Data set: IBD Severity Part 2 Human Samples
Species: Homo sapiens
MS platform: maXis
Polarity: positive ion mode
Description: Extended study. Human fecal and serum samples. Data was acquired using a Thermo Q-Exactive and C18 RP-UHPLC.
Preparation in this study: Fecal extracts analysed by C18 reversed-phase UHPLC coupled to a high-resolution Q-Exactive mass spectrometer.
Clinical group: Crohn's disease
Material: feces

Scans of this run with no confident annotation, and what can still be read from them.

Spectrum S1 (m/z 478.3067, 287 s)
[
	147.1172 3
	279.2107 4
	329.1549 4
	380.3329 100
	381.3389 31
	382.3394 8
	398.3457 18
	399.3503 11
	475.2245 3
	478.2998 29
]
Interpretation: Tentative composition C27H44NO4S+. Likely class: Steroids and steroid derivatives. Confidence 0.63.
Annotated peaks: 380.3329 C27H42N+ loss of H2O4S | 478.2998 precursor

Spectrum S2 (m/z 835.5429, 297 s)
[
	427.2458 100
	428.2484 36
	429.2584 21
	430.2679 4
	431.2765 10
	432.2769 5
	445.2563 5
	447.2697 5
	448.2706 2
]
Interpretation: Ion formula C48H76NaO10+; adduct and structure open. Likely class: Steroids and steroid derivatives. Confidence 0.95.
Structure candidates for C24H38O5 [2M+Na]+, most likely first: 3-Dehydrocholic acid, CC(CCC(=O)O)C1CCC2C3C(O)CC4CC(=O)CCC4(C)C3CC(O)C12C (22%) | something else (78%)

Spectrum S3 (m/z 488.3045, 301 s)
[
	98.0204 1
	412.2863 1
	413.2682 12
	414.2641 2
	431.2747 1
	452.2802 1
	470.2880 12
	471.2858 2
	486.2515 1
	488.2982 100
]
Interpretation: Likely glycocholic acid, CC(CCC(=O)NCC(=O)O)C1CCC2C3C(O)CC4CC(O)CCC4(C)C3CC(O)C12C or a close isomer (C26H43NO6, [M+Na]+). Likely class: Steroids and steroid derivatives. Confidence 0.78.
Structure candidates for C26H43NO6 [M+Na]+, most likely first: glycocholic acid, CC(CCC(=O)NCC(=O)O)C1CCC2C3C(O)CC4CC(O)CCC4(C)C3CC(O)C12C (37%) | CC(CCC(=O)NCC(=O)O)C1CCC2C3CC(O)C4CC(O)CCC4(C)C3CC(O)C12C (11%) | CC(CCC(=O)NCC(=O)O)C1CCC2C3(O)CCC4CC(O)CCC4(C)C3CC(O)C12C (5%) | something else (47%)
Annotated peaks: 98.0204 C2H5NNaO2+ | 412.2863 C26H38NO3+ loss of H5NaO3 | 470.2880 C26H41NNaO5+ loss of H2O | 488.2982 precursor

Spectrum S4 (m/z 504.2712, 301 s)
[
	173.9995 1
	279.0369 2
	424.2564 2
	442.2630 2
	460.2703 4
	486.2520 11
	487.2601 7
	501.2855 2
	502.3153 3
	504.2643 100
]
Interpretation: Tentative composition C26H43KNO6+. This ion alone may not settle the call.

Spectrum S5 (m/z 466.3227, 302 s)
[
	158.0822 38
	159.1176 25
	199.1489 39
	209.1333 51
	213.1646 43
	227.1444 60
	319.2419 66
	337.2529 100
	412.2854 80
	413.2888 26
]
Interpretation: Likely glycocholic acid, CC(CCC(=O)NCC(=O)O)C1CCC2C3C(O)CC4CC(O)CCC4(C)C3CC(O)C12C (C26H43NO6, [M+H]+). Likely class: Steroids and steroid derivatives. Confidence 0.89.
Structure candidates for C26H43NO6 [M+H]+, most likely first: glycocholic acid, CC(CCC(=O)NCC(=O)O)C1CCC2C3C(O)CC4CC(O)CCC4(C)C3CC(O)C12C (89%) | something else (11%)
Annotated peaks: 158.0822 C7H12NO3+ (piece *C(C)CCC(=O)NCC(=O)O) | 159.1176 C12H15+ | 199.1489 C15H19+ | 209.1333 C16H17+ | 213.1646 C16H21+ | 227.1444 C16H19O+ | 319.2419 C24H31+ | 412.2854 C26H38NO3+ loss of 3 H2O

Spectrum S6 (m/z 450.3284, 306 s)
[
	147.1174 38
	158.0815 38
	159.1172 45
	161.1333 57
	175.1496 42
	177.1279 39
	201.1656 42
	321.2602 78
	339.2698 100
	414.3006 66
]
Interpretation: Likely Glycoursodeoxycholic acid, CC(CCC(=O)NCC(=O)O)C1CCC2C3C(O)CC4CC(O)CCC4(C)C3CCC12C (C26H43NO5, [M+H]+). Likely class: Steroids and steroid derivatives. Confidence 0.81.
Structure candidates for C26H43NO5 [M+H]+, most likely first: Glycoursodeoxycholic acid, CC(CCC(=O)NCC(=O)O)C1CCC2C3C(O)CC4CC(O)CCC4(C)C3CCC12C (81%) | glycodeoxycholic acid, CC(CCC(=O)NCC(=O)O)C1CCC2C3CCC4CC(O)CCC4(C)C3CC(O)C12C (3%) | something else (16%)
Annotated peaks: 147.1174 C11H15+ | 158.0815 C7H12NO3+ (piece *C(C)CCC(=O)NCC(=O)O) | 159.1172 C12H15+ | 161.1333 C12H17+ | 177.1279 C12H17O+ | 321.2602 C17H37O5+ | 339.2698 C24H35O+ | 414.3006 C26H40NO3+ loss of 2 H2O

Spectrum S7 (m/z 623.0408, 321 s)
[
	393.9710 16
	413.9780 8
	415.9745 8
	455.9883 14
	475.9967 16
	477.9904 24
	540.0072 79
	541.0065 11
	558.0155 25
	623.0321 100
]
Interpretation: Reads as inorganic or metal-containing ion. A better scan would help confirm this. Confidence 0.78.

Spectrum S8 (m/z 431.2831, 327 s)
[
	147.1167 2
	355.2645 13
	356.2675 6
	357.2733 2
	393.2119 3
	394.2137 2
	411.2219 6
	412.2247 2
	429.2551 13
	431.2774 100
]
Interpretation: Tentative composition C24H40NaO5+. This ion alone may not settle the call.
